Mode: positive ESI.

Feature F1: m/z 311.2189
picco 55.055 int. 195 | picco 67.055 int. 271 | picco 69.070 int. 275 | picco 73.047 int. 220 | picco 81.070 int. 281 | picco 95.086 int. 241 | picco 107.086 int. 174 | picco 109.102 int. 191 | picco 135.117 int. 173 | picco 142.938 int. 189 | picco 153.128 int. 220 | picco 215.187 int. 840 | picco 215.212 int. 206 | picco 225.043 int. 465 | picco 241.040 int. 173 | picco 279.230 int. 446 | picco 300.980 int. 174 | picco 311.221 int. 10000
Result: Fragments with one fitting formula: 109.102 C8H13+, 107.086 C8H11+, 95.086 C7H11+, 81.070 C6H9+, 69.070 C5H9+, 67.055 C5H7+, 55.055 C4H7+. The spectrum may be mixed. Retention 465 s. CE 40.

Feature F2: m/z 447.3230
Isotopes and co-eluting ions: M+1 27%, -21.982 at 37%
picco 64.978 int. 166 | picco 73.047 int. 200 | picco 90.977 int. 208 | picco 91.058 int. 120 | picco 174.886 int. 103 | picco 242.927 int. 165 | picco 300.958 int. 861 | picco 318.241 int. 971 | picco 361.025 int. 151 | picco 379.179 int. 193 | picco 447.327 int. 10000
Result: Ion formula probably C29H44NaO2+. This ion alone may not settle the call. Retention 466 s. CE 40.

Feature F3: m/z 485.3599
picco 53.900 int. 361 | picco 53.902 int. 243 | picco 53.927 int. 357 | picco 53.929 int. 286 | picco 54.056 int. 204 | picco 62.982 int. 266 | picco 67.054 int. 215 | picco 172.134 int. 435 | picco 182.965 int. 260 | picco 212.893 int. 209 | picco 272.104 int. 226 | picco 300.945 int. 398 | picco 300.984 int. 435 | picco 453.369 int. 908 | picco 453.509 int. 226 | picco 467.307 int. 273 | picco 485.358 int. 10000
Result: Fragments with one fitting formula: 172.134 C9H18NO2+, 67.054 C5H7+. The spectrum may be mixed. Retention 466 s. CE 40.

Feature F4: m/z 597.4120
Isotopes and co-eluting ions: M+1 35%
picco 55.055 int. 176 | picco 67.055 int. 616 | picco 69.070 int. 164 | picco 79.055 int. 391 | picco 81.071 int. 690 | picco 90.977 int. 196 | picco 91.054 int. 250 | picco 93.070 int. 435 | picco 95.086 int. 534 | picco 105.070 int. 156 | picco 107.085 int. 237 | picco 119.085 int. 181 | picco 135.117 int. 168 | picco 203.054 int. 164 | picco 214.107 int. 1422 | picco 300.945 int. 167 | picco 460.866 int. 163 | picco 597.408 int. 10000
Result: Fragments with one fitting formula: 119.085 C9H11+, 107.085 C8H11+, 95.086 C7H11+, 93.070 C7H9+, 91.054 C7H7+, 81.071 C6H9+, 79.055 C6H7+, 67.055 C5H7+. Often a marker: 91.054 (benzyl or tropylium); isomers are possible. Retention 467 s. CE 40.

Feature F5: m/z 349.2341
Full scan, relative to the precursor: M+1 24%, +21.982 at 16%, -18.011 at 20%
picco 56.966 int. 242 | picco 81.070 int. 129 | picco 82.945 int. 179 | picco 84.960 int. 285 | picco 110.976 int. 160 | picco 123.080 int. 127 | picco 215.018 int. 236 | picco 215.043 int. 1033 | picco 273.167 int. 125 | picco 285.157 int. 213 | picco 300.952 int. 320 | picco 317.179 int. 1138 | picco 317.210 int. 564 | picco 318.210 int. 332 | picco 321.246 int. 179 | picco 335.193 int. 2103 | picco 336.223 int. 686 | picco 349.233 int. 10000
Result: Fragments with one fitting formula: 81.070 C6H9+. Retention 467 s. CE 40.

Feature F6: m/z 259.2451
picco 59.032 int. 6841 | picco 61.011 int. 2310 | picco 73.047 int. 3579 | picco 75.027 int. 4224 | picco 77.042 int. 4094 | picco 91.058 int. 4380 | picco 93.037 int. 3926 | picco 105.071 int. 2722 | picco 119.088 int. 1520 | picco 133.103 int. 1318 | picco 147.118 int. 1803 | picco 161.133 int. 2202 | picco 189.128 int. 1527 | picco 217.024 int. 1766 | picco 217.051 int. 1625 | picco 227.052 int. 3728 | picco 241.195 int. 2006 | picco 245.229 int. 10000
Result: Unassigned. The spectrum may be mixed. Retention 467 s. CE 40.

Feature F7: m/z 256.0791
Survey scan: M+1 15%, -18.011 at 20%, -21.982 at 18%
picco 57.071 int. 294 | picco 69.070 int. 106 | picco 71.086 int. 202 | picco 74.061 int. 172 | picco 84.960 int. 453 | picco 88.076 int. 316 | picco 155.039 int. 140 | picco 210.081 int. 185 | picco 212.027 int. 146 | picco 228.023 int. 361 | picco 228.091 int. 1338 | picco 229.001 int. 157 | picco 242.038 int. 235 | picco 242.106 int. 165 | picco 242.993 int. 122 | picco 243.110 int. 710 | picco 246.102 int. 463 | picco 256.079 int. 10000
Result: Fragments with one fitting formula: 88.076 C4H10NO+, 74.061 C3H8NO+, 71.086 C5H11+, 69.070 C5H9+, 57.071 C4H9+. Retention 467 s. CE 40.

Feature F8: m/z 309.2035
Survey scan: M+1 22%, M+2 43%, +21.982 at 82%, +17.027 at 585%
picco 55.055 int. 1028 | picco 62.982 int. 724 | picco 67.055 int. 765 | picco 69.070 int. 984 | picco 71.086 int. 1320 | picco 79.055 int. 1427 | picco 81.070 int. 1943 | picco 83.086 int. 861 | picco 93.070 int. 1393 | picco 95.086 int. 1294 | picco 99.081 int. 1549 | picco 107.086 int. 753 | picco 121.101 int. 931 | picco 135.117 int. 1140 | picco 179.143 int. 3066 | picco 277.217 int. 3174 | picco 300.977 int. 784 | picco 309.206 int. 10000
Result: Ion formula probably C18H29O4+. Retention 467 s. CE 40.

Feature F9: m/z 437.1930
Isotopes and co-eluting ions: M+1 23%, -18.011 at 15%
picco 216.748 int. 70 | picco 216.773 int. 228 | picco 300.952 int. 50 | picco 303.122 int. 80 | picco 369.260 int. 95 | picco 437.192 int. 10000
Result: Ion formula probably C24H30NaO6+. Retention 468 s. CE 40.

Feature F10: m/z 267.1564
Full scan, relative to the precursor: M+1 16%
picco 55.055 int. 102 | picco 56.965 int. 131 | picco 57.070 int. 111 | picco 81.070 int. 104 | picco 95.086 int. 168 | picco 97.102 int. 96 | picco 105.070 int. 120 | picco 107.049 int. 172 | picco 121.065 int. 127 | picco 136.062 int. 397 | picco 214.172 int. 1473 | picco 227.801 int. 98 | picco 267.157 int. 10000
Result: Fragments with one fitting formula: 97.102 C7H13+, 95.086 C7H11+, 81.070 C6H9+, 57.070 C4H9+, 55.055 C4H7+. Retention 468 s. CE 40.

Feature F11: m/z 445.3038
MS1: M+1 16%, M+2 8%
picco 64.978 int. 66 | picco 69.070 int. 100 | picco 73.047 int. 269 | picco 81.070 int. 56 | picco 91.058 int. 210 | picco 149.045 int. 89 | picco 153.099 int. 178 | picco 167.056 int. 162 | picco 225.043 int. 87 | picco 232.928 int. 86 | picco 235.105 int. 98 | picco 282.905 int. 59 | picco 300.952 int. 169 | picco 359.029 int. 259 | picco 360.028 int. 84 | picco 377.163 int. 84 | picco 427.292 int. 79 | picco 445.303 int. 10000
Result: Fragments with one fitting formula: 81.070 C6H9+, 69.070 C5H9+. Retention 468 s. CE 40.

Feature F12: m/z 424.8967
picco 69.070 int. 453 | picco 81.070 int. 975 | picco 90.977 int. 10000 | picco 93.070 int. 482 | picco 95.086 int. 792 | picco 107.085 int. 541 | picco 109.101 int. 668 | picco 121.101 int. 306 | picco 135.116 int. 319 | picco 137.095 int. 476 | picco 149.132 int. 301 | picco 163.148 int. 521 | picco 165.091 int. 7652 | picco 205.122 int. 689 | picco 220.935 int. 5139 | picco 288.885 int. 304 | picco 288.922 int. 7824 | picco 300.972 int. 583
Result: Fragments with one fitting formula: 109.101 C8H13+, 107.085 C8H11+, 95.086 C7H11+, 81.070 C6H9+. The spectrum may be mixed. Retention 468 s. CE 40.

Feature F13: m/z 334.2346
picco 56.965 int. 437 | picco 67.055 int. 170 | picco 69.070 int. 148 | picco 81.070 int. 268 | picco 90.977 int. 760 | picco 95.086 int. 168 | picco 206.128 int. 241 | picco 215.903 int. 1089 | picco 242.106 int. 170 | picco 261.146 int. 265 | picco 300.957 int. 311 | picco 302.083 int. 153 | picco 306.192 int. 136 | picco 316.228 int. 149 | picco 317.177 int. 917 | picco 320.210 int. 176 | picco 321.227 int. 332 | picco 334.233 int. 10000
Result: Fragments with one fitting formula: 95.086 C7H11+, 81.070 C6H9+, 69.070 C5H9+, 67.055 C5H7+. The spectrum may be mixed. Retention 468 s. CE 40.

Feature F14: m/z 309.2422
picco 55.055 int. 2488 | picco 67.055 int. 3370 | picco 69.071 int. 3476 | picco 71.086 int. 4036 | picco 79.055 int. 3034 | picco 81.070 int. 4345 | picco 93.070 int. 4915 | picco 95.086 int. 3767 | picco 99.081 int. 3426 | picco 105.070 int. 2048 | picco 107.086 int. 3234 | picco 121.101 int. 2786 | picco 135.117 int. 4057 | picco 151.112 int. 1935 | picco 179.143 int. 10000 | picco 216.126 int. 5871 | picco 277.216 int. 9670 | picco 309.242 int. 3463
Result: Losses from the precursor: CH4O to 277.216. A weak lead: FA 18:3;O methyl ester, C19H32O3, [M+H]+. The spectrum may be mixed. Retention 468 s. CE 40.

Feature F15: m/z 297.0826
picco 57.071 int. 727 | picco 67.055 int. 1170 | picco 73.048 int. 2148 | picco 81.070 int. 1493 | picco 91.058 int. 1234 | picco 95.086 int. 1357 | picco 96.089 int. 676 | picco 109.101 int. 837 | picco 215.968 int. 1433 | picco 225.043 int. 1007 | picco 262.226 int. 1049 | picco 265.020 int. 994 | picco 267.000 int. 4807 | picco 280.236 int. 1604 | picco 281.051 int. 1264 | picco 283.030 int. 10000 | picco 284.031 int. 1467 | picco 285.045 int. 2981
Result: Fragments with one fitting formula: 95.086 C7H11+, 81.070 C6H9+, 67.055 C5H7+, 57.071 C4H9+. The spectrum may be mixed. Retention 468 s. CE 40.

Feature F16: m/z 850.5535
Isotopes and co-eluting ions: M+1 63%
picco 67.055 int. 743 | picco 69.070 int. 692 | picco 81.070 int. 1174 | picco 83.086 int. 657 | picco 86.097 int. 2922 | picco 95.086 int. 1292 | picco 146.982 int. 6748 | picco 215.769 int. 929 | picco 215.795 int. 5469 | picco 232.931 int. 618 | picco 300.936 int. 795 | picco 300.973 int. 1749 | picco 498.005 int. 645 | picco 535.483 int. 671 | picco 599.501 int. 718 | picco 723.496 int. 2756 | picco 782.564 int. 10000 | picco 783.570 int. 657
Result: Fragments with one fitting formula: 95.086 C7H11+, 86.097 C5H12N+, 83.086 C6H11+, 81.070 C6H9+, 69.070 C5H9+, 67.055 C5H7+. Often a marker: 86.097 (leucine or isoleucine immonium); isomers are possible. Retention 468 s. CE 40.

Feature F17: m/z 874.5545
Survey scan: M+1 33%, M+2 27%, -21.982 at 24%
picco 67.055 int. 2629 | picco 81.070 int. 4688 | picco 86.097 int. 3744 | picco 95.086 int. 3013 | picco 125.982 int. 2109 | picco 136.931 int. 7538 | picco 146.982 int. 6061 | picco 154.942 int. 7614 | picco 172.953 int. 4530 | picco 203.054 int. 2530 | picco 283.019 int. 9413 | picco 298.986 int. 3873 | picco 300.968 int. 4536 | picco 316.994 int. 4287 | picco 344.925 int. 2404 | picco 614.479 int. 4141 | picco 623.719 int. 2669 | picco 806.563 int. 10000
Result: Fragments with one fitting formula: 95.086 C7H11+, 86.097 C5H12N+, 81.070 C6H9+, 67.055 C5H7+. Often a marker: 86.097 (leucine or isoleucine immonium); isomers are possible. Retention 468 s. CE 40.

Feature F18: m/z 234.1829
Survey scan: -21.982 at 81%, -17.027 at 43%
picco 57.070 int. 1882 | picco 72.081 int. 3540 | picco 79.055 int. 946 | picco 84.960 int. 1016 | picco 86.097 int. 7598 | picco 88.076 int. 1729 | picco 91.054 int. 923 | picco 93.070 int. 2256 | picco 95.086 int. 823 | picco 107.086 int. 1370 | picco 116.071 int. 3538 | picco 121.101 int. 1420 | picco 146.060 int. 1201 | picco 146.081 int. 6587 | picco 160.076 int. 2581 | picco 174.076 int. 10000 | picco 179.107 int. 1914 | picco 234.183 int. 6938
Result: Composition C13H25NNaO+; not identified further. This ion alone may not settle the call. Retention 469 s. CE 40.

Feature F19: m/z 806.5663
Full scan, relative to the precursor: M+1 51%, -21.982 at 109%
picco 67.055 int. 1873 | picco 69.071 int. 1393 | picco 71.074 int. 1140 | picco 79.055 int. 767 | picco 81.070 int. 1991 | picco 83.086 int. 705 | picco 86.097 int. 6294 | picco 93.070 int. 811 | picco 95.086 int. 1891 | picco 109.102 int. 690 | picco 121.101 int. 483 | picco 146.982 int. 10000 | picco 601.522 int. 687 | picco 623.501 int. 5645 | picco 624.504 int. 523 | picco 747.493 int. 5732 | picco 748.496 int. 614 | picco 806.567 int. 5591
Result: Losses from the precursor: C3H9N to 747.493. Ion formula probably C44H82NNaO8P+. Class: Glycerophospholipids. Retention 469 s. CE 40.

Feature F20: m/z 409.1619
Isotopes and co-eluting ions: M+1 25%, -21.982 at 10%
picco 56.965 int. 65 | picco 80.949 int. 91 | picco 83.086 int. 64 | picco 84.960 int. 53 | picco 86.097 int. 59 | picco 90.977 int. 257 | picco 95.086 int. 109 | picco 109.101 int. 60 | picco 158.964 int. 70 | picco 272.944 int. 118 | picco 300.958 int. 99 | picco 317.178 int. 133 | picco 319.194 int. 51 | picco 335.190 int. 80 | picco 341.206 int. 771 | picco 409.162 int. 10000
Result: Fragments with one fitting formula: 109.101 C8H13+, 95.086 C7H11+, 86.097 C5H12N+, 83.086 C6H11+. Retention 469 s. CE 40.

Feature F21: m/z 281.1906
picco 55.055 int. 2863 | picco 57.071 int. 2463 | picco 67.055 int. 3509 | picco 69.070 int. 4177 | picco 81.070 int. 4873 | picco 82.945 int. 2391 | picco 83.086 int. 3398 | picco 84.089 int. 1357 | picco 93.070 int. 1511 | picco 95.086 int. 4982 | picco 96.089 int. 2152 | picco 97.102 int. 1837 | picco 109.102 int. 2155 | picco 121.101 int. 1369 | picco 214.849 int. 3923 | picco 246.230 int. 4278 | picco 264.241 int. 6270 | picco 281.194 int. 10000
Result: Fragments with one fitting formula: 109.102 C8H13+, 95.086 C7H11+, 83.086 C6H11+, 81.070 C6H9+, 69.070 C5H9+, 67.055 C5H7+, 57.071 C4H9+, 55.055 C4H7+. The spectrum may be mixed. Retention 469 s. CE 40.

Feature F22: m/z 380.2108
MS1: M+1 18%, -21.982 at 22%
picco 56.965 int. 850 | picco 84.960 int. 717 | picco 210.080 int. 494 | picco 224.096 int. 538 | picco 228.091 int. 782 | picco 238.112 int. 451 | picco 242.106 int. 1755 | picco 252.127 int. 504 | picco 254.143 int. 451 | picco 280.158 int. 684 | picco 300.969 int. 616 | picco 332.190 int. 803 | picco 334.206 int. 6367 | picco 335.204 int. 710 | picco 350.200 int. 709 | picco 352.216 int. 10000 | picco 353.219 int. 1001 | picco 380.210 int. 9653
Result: Losses from the precursor: CO to 352.216, CH2O2 to 334.206. Candidate ion formulas, none certain: C17H34NO6S+ (score 0.65, explains 72%). The first would be C17H33NO6S as [M+H]+. Retention 469 s. CE 40.

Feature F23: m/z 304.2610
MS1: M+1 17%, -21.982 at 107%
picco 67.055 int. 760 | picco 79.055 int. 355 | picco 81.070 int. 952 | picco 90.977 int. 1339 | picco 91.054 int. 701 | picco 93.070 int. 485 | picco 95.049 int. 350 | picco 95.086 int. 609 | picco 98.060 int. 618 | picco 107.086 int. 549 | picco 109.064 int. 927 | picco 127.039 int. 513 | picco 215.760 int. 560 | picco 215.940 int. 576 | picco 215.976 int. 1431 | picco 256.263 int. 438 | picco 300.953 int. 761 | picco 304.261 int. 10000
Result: Fragments with one fitting formula: 98.060 C5H8NO+, 95.086 C7H11+, 93.070 C7H9+, 91.054 C7H7+, 81.070 C6H9+, 79.055 C6H7+, 67.055 C5H7+. Often a marker: 91.054 (benzyl or tropylium); isomers are possible. Retention 469 s. CE 40.

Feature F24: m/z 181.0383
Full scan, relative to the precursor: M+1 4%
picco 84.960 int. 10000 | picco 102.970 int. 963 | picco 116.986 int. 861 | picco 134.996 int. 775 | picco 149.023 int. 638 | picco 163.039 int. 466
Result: Likely inorganic or metal-containing ion. Retention 469 s. CE 40.

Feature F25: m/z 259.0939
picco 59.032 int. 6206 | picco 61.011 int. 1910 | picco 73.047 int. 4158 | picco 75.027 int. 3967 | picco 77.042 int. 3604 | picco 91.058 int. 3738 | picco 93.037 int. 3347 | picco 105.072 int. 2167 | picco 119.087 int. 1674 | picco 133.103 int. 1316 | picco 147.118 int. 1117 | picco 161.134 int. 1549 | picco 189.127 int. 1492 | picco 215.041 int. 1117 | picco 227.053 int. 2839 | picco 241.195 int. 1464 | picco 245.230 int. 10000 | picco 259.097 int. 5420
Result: Fragments with one fitting formula: 147.118 C11H15+. The spectrum may be mixed. Retention 470 s. CE 40.

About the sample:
Species: Triticum aestivum
Mass spectrometer: Thermo Q Exactive HF-X Orbitrap
Method: positive polarity, C18
Strain: Zhoumai 22
Material: grain
Extract: 80% methanol
Sample: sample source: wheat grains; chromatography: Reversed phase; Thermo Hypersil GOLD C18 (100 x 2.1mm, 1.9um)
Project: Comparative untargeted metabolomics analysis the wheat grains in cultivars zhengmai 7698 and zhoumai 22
